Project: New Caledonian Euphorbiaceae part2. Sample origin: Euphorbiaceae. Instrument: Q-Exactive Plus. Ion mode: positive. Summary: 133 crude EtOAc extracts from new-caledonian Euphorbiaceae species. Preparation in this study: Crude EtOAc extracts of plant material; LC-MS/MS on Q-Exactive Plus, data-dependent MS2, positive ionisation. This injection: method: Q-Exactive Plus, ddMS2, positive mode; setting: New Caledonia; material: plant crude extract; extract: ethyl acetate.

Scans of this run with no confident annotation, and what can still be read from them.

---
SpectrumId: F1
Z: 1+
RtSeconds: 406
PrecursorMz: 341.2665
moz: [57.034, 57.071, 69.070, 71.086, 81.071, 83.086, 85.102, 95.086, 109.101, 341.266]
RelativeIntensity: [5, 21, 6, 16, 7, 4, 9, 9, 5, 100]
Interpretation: By mass alone: 109.101 C8H13+, 95.086 C7H11+, 85.102 C6H13+, 83.086 C6H11+, 71.086 C5H11+, 69.070 C5H9+.

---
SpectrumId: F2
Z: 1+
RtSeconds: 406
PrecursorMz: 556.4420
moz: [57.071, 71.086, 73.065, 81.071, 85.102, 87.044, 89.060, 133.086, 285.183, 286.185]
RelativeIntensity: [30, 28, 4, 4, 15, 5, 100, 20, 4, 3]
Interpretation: By mass alone: 89.060 C4H9O2+, 85.102 C6H13+, 71.086 C5H11+. Often a marker: 89.060 (polyethylene glycol unit); isomers are possible.

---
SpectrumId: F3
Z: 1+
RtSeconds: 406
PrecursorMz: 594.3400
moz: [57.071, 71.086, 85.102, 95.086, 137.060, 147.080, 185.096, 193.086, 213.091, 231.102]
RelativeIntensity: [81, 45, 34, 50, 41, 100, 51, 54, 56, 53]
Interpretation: By mass alone: 95.086 C7H11+, 85.102 C6H13+.

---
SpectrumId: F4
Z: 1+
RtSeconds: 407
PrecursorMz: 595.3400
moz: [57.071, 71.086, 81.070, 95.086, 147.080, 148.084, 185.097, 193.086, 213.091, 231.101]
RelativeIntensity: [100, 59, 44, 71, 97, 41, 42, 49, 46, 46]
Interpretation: By mass alone: 147.080 C10H11O+, 95.086 C7H11+, 81.070 C6H9+, 71.086 C5H11+.

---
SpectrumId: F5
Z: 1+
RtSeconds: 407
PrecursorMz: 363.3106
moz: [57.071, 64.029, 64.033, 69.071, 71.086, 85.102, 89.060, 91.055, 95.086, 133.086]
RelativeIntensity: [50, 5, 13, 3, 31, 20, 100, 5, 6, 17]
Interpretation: By mass alone: 95.086 C7H11+, 91.055 C7H7+, 89.060 C4H9O2+, 85.102 C6H13+, 71.086 C5H11+. Often a marker: 89.060 (polyethylene glycol unit); isomers are possible.

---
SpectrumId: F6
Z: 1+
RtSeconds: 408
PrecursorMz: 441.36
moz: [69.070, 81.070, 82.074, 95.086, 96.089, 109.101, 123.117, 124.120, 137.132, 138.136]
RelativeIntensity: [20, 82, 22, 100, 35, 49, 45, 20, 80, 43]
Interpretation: By mass alone: 137.132 C10H17+, 123.117 C9H15+, 109.101 C8H13+, 95.086 C7H11+, 81.070 C6H9+, 69.070 C5H9+.

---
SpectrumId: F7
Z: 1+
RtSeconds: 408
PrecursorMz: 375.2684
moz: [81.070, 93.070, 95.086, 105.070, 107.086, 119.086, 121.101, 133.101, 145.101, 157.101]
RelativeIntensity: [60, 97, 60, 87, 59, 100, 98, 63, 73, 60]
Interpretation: By mass alone: 157.101 C12H13+, 145.101 C11H13+, 119.086 C9H11+, 107.086 C8H11+, 105.070 C8H9+, 95.086 C7H11+, 93.070 C7H9+, 81.070 C6H9+.

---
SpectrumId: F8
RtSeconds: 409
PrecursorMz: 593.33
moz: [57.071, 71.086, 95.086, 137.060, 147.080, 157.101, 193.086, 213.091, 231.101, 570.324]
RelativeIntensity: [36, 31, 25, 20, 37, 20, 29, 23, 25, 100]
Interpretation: By mass alone: 157.101 C12H13+, 137.060 C8H9O2+, 95.086 C7H11+, 71.086 C5H11+.
